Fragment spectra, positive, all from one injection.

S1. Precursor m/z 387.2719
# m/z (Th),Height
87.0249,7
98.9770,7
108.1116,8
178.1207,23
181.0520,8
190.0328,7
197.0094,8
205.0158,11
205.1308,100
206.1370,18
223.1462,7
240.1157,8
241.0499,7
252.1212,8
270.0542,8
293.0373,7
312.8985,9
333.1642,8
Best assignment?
Tentative composition C20H36N4NaO2+. A better scan would help confirm this. Confidence 0.82. RT = 228 s.
Peaks: 178.1207 = C9H17NNaO+ | 205.1308 = C10H18N2NaO+

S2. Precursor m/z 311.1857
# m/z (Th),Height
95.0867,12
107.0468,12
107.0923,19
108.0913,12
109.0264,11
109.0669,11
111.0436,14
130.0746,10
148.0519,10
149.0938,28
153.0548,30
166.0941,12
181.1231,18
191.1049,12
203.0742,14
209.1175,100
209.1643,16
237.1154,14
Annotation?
Tentative composition C17H27O5+. RT = 352 s

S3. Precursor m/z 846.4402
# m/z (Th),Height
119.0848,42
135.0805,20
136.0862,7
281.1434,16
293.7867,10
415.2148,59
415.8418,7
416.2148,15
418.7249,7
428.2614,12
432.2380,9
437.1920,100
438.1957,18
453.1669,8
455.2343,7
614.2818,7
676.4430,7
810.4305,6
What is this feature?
Tentative composition C48H64NO12+. This ion alone may not settle the call. Confidence 0.76. RT = 373 s.
Peaks: 119.0848 = C9H11+ | 135.0805 = C9H11O+ | 416.2148 = C16H34NO11+ | 432.2380 = C24H34NO6+ | 437.1920 = C33H25O+ | 453.1669 = C29H25O5+ | 455.2343 = C34H31O+

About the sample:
Organism or sample type: Mus musculus
MS platform: maXis
Study design: Metabolomes of organs from germ-free and specific pathogen free female mice were profiled to see how the microbiota shapes the chemistry of many body sites. Tissues were extracted with ethanol-water or methanol-water, with blanks and pooled mixes included.
Method: extraction ethanol-water (9:1); C18 positive ESI
Genotype: specific pathogen free
Extract: ethanol-water (9:1)
Sex: female
Health: healthy
Study: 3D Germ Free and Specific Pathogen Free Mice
